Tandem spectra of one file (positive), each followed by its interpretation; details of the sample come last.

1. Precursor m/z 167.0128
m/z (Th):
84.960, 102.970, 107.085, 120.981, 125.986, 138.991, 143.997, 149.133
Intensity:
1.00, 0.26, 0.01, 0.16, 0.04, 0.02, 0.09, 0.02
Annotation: Reads as inorganic or metal-containing ion. Retention time: 227 s.

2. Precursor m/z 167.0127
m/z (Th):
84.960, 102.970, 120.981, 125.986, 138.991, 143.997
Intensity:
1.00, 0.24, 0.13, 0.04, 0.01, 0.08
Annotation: Reads as inorganic or metal-containing ion. Retention time: 233 s.

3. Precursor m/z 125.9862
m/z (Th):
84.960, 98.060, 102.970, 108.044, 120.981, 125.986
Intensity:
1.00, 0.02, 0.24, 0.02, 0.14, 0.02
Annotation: Likely calcium adduct ion: CaC3H4NO2+. Retention time: 237 s.

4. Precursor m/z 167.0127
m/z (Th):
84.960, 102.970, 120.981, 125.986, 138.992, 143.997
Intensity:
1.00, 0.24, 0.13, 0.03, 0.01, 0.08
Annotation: Reads as inorganic or metal-containing ion. Retention time: 240 s.

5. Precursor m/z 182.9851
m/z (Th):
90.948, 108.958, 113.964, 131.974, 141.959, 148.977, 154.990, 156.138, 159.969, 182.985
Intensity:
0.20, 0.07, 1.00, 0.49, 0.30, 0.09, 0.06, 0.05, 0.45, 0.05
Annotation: Reads as inorganic or metal-containing ion. Retention time: 244 s.

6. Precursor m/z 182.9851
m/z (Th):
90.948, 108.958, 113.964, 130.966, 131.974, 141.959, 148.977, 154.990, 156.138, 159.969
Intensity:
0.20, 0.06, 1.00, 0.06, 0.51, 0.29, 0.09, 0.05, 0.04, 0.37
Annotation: Reads as inorganic or metal-containing ion. Retention time: 252 s.

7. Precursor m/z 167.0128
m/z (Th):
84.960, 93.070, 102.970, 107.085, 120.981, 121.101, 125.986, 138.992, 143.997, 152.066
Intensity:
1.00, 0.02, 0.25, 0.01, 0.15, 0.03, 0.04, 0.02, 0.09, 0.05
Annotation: Reads as inorganic or metal-containing ion. Retention time: 256 s.

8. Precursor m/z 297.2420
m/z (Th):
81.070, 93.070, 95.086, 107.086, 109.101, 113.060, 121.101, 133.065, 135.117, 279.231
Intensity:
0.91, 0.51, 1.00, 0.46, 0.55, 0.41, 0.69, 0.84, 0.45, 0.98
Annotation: Losses from the precursor: H2O to 279.231. Likely the lipid FA 18:2;O (C18H32O3, [M+H]+). A better scan would help confirm this. Retention time: 264 s.

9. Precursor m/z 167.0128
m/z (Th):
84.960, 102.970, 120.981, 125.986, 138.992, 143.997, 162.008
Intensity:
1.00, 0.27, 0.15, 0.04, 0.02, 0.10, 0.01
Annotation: Reads as inorganic or metal-containing ion. Retention time: 266 s.

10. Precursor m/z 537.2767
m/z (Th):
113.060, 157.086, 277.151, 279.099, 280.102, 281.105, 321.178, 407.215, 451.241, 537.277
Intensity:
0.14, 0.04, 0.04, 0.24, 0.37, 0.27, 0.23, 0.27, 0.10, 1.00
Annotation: Low-mass fragments fit 113.060 C6H9O2+. Retention time: 273 s.

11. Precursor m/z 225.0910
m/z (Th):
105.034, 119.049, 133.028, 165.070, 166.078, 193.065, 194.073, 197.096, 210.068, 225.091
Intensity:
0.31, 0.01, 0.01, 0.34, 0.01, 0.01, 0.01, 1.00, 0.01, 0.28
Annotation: Losses from the precursor: CO to 197.096, C2H4O2 to 165.070. Fragments: 197.096 C14H13O+, 165.070 C13H9+, 105.034 C7H5O+. Tentatively methyl 2-hydroxy-2,2-diphenylacetate, COC(=O)C(O)(c1ccccc1)c1ccccc1 (C15H14O3, [M+H-H2O]+). Retention time: 274 s.
Candidates for C15H14O3 [M+H-H2O]+, with the chance of each: 0.69 methyl 2-hydroxy-2,2-diphenylacetate, COC(=O)C(O)(c1ccccc1)c1ccccc1; 0.31 something else

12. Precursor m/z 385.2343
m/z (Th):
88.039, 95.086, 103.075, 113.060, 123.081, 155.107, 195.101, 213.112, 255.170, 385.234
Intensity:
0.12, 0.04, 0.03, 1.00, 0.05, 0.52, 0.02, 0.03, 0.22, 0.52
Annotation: Fragment formulas: 255.170 C13H23N2O3+, 155.107 C9H15O2+, 123.081 C8H11O+, 113.060 C6H9O2+, 95.086 C7H11+, 88.039 C3H6NO2+. [M+H]+ of C19H32N2O6; a weak lead is C=C(C)C(=O)OCCOC(=O)NC1CC(C)(C)CC(C)(CNC(=O)OC)C1 or something close to it. Class: Carboxylic acids and derivatives. Retention time: 282 s.
Candidates for C19H32N2O6 [M+H]+, with the chance of each: 0.41 C=C(C)C(=O)OCCOC(=O)NC1CC(C)(C)CC(C)(CNC(=O)OC)C1; 0.08 C=C(C)C(=O)OCCOC(=O)NCC1(C)CC(NC(=O)OC)CC(C)(C)C1 (in silico); 0.51 something else

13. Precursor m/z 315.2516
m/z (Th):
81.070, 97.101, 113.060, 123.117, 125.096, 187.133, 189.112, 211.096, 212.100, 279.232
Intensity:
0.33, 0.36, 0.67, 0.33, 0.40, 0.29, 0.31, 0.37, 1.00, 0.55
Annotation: Losses from the precursor: 2 H2O to 279.232. C18H35O4+; most likely C18H34O4 as [M+H]+. No structure assigned. A better scan would help confirm this. Retention time: 290 s.

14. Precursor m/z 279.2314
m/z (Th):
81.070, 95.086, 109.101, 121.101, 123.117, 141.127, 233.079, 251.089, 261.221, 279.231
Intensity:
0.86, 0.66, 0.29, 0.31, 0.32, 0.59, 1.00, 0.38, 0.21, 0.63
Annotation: Losses from the precursor: H2O to 261.221. Peaks explained: 141.127 C9H17O+, 95.086 C7H11+, 81.070 C6H9+. Composition C18H31O2+; not identified further. Class: Fatty Acyls. Retention time: 293 s.

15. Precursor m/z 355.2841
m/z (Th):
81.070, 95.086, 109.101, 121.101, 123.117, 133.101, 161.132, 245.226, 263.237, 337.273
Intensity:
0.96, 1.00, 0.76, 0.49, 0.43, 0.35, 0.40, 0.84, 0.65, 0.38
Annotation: Losses from the precursor: H2O to 337.273. Peaks explained: 245.226 C18H29+, 109.101 C8H13+, 95.086 C7H11+, 81.070 C6H9+. C21H39O4+; most likely C21H38O4 as [M+H]+. No structure assigned. Retention time: 304 s.

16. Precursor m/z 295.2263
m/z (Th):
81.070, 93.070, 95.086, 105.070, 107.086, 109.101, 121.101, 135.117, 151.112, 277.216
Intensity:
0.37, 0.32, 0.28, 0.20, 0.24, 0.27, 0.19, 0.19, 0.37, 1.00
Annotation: Losses from the precursor: H2O to 277.216. Peaks explained: 277.216 C18H29O2+, 151.112 C10H15O+, 93.070 C7H9+, 81.070 C6H9+. A weak lead: FA 18:3;O, C18H30O3, [M+H]+. Retention time: 321 s.

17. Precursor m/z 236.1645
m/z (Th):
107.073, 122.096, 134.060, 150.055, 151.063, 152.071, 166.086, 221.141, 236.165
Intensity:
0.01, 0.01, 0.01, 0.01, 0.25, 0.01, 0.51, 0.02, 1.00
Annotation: Tentatively Padimate A, CCCCCOC(=O)c1ccc(N(C)C)cc1 (C14H21NO2, [M+H]+). Class: Benzene and substituted derivatives. Retention time: 325 s.
Candidates for C14H21NO2 [M+H]+, with the chance of each: 0.78 Padimate A, CCCCCOC(=O)c1ccc(N(C)C)cc1; 0.04 3-methylbutyl 3-(dimethylamino)benzoate, CC(C)CCOC(=O)c1cccc(N(C)C)c1; 0.18 something else

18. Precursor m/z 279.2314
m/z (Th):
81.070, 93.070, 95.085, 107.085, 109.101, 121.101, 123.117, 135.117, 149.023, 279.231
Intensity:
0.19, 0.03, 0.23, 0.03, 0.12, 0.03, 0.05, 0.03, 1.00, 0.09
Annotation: Peaks explained: 109.101 C8H13+, 95.085 C7H11+, 81.070 C6H9+. Composition C18H31O2+; not identified further. Much of the strong signal is not assigned to this ion. Retention time: 327 s.

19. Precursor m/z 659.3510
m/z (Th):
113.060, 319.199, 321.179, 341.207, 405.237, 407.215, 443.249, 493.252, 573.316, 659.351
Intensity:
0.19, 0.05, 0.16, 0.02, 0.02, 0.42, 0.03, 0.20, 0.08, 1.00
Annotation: Assigned ions: 493.252 C23H38N2NaO8+, 407.215 C19H32N2NaO6+, 321.179 C15H26N2NaO4+, 113.060 C6H9O2+. C33H52N2NaO10+; most likely C33H52N2O10 as [M+Na]+. No structure assigned. Retention time: 330 s.

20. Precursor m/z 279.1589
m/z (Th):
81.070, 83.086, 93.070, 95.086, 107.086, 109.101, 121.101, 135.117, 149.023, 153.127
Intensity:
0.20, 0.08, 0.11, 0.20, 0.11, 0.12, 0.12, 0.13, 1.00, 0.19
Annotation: Fragment formulas: 149.023 C8H5O3+, 95.086 C7H11+, 81.070 C6H9+. [M+H]+ of C16H22O4; a weak lead is Dibutyl phthalate, CCCCOC(=O)c1ccccc1C(=O)OCCCC or something close to it. Class: Benzene and substituted derivatives. Retention time: 336 s.
Candidates for C16H22O4 [M+H]+, with the chance of each: 0.63 Dibutyl phthalate, CCCCOC(=O)c1ccccc1C(=O)OCCCC; 0.06 Diisobutyl phthalate, CC(C)COC(=O)c1ccccc1C(=O)OCC(C)C; 0.31 something else

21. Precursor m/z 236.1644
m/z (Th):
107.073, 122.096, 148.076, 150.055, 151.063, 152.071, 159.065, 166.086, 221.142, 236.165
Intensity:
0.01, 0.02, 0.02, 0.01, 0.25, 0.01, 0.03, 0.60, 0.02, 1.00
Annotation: Tentatively Padimate A, CCCCCOC(=O)c1ccc(N(C)C)cc1 (C14H21NO2, [M+H]+). Class: Benzene and substituted derivatives. Retention time: 337 s.
Candidates for C14H21NO2 [M+H]+, with the chance of each: 0.78 Padimate A, CCCCCOC(=O)c1ccc(N(C)C)cc1; 0.04 3-methylbutyl 3-(dimethylamino)benzoate, CC(C)CCOC(=O)c1cccc(N(C)C)c1; 0.18 something else

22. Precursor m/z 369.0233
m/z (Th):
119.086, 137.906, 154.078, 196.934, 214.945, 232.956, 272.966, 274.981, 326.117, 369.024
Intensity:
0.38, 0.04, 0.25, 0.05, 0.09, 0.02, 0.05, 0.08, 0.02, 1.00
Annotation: Ranked ion formulas (unconfirmed): C18H14BrN2O2+ (79% of fragment height). If right, neutral C18H13BrN2O2, [M+H]+. Under C18H14BrN2O2+: assigned ions: 274.981 C12H8BrN2O+, 272.966 C12H6BrN2O+, 214.945 C6H4BrN2O2+. Retention time: 338 s.

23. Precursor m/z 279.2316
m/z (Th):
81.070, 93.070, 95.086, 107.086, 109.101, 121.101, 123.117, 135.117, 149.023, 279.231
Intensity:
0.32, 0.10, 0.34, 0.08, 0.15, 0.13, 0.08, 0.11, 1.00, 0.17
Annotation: Peaks explained: 109.101 C8H13+, 95.086 C7H11+, 81.070 C6H9+. Composition C18H31O2+; not identified further. Class: Fatty Acyls. Retention time: 339 s.

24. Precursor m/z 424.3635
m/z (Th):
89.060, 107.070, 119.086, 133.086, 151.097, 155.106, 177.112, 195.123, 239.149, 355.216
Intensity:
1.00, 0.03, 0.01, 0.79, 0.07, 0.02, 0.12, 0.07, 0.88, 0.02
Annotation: Peaks explained: 239.149 C10H23O6+, 195.123 C8H19O5+, 151.097 C6H15O4+. Likely Laureth-5, CCCCCCCCCCCCOCCOCCOCCOCCOCCO or a close isomer (C22H46O6, [M+NH4]+). Class: Organooxygen compounds. Retention time: 343 s.
Candidates for C22H46O6 [M+NH4]+, with the chance of each: 0.49 Laureth-5, CCCCCCCCCCCCOCCOCCOCCOCCOCCO; 0.17 CCCCCCCCCCC(C)OCCOCCOCCOCCOCCO; 0.09 CCCCCCCCCC(CC)OCCOCCOCCOCCOCCO; 0.04 CCCCCCCC(CCCC)OCCOCCOCCOCCOCCO; 0.21 something else

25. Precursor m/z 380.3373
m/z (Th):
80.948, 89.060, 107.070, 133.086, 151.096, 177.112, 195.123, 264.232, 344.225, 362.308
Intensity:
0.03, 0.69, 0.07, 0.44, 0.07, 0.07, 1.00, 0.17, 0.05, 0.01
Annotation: Fragments: 264.232 C17H30NO+, 195.123 C8H19O5+, 151.096 C6H15O4+, 107.070 C4H11O3+. [M+NH4]+ of C20H42O5; a weak lead is 3,6,9,12-Tetraoxatetracosan-1-ol, CCCCCCCCCCCCOCCOCCOCCOCCO or something close to it. Class: Organooxygen compounds. Retention time: 344 s.
Candidates for C20H42O5 [M+NH4]+, with the chance of each: 0.68 3,6,9,12-Tetraoxatetracosan-1-ol, CCCCCCCCCCCCOCCOCCOCCOCCO; 0.09 2-[2-[2-(2-dodecan-2-yloxyethoxy)ethoxy]ethoxy]ethanol, CCCCCCCCCCC(C)OCCOCCOCCOCCO; 0.06 2-[2-[2-(2-dodecan-3-yloxyethoxy)ethoxy]ethoxy]ethanol, CCCCCCCCCC(CC)OCCOCCOCCOCCO; 0.17 something else

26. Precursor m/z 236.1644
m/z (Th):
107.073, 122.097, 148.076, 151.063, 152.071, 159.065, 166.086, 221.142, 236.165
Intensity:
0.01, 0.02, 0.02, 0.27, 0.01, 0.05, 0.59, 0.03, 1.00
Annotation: Tentatively Padimate A, CCCCCOC(=O)c1ccc(N(C)C)cc1 (C14H21NO2, [M+H]+). Class: Benzene and substituted derivatives. Retention time: 346 s.
Candidates for C14H21NO2 [M+H]+, with the chance of each: 0.78 Padimate A, CCCCCOC(=O)c1ccc(N(C)C)cc1; 0.04 3-methylbutyl 3-(dimethylamino)benzoate, CC(C)CCOC(=O)c1cccc(N(C)C)c1; 0.18 something else

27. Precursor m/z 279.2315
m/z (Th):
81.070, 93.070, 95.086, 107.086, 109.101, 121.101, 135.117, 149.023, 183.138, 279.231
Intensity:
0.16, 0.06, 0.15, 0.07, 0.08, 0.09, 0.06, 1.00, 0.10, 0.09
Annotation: Composition C18H31O2+; not identified further. Much of the strong signal is not assigned to this ion. Retention time: 346 s.

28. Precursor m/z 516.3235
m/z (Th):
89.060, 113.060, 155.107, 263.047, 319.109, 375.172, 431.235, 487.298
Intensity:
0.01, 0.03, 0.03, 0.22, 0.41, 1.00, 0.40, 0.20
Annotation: Tentative composition C32H42N3O3+. A better scan would help confirm this. Retention time: 352 s.

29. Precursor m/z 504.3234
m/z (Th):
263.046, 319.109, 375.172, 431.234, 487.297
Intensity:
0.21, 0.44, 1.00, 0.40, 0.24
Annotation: Losses from the precursor: NH3 to 487.297. Fragment formulas: 431.234 C25H36O4P+, 375.172 C21H28O4P+, 319.109 C17H20O4P+. Tentatively CC(C)(C)c1cc2c(c(C(C)(C)C)c1)OP(=O)(O)Oc1c(cc(C(C)(C)C)cc1C(C)(C)C)C2 (C29H43O4P, [M+NH4]+). Retention time: 353 s.
Candidates for C29H43O4P [M+NH4]+, with the chance of each: 0.63 CC(C)(C)c1cc2c(c(C(C)(C)C)c1)OP(=O)(O)Oc1c(cc(C(C)(C)C)cc1C(C)(C)C)C2; 0.37 something else

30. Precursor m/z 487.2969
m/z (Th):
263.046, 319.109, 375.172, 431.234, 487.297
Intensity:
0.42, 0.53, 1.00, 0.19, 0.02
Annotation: Losses from the precursor: C4H8 to 431.234. Assigned ions: 375.172 C21H28O4P+, 319.109 C17H20O4P+, 263.046 C13H12O4P+. Tentatively CC(C)(C)c1cc2c(c(C(C)(C)C)c1)OP(=O)(O)Oc1c(cc(C(C)(C)C)cc1C(C)(C)C)C2 (C29H43O4P, [M+H]+). Class: Organic phosphoric acids and derivatives. Retention time: 353 s.
Candidates for C29H43O4P [M+H]+, with the chance of each: 0.54 CC(C)(C)c1cc2c(c(C(C)(C)C)c1)OP(=O)(O)Oc1c(cc(C(C)(C)C)cc1C(C)(C)C)C2; 0.04 CC(C)(C)c1ccc2c(C(C)(C)C)c1Cc1c(C(C)(C)C)ccc(c1C(C)(C)C)OP(=O)(O)O2; 0.04 COP1(=O)Oc2c(cc(C(C)(C)C)cc2C(C)(C)C)-c2cc(C(C)(C)C)cc(C(C)(C)C)c2O1; 0.04 CC(C)(C)c1cc2c(c(C(C)(C)C)c1)Cc1c(cc(C(C)(C)C)cc1C(C)(C)C)OP(=O)(O)O2; 0.34 something else

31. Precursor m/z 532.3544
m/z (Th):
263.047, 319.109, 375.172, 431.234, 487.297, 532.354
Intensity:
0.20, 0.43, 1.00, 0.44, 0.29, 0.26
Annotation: Losses from the precursor: C2H7N to 487.297. Ranked ion formulas (unconfirmed): C31H51NO4P+ (100% of fragment height). Retention time: 353 s.

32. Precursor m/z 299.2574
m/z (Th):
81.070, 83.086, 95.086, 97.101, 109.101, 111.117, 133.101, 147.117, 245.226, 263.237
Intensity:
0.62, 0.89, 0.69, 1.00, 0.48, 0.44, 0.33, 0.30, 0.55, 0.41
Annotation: Losses from the precursor: 2 H2O to 263.237, 3 H2O to 245.226. Assigned ions: 97.101 C7H13+, 95.086 C7H11+, 83.086 C6H11+, 81.070 C6H9+. C18H35O3+; most likely C18H34O3 as [M+H]+. No structure assigned. Retention time: 356 s.
Candidates for C18H34O3 [M+H]+, with the chance of each: 0.31 FA 18:1+1O, CCCCCCCCC1OC1CCCCCCCC(=O)O; 0.05 10-Oxooctadecanoic acid, CCCCCCCCC(=O)CCCCCCCCC(=O)O; 0.04 12-Oxooctadecanoic acid, CCCCCCC(=O)CCCCCCCCCCC(=O)O; 0.60 something else

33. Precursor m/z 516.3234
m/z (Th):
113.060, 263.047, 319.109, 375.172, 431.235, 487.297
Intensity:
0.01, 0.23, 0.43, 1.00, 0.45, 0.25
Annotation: Tentative composition C32H42N3O3+. A better scan would help confirm this. Retention time: 358 s.

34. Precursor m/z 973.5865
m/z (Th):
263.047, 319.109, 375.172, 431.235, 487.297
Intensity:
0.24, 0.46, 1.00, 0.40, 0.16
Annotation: Fragment formulas: 431.235 C25H36O4P+, 375.172 C21H28O4P+, 319.109 C17H20O4P+, 263.047 C13H12O4P+. Tentative composition C58H87O8P2+. Retention time: 359 s.
Candidates for C29H43O4P [2M+H]+, with the chance of each: 0.30 CC(C)(C)c1cc2c(c(C(C)(C)C)c1)OP(=O)(O)Oc1c(cc(C(C)(C)C)cc1C(C)(C)C)C2; 0.70 something else

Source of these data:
Source: Homo sapiens
MS platform: Q Exactive
Study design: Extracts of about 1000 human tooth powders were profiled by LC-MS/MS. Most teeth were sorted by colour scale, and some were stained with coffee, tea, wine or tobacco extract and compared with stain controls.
Run details: clinical group: no disease reported; method: C18 reverse phase, ESI positive, Q Exactive; material: tooth powder; extract: methanol-water (1:1)
Data set: phase2 1000 teeth
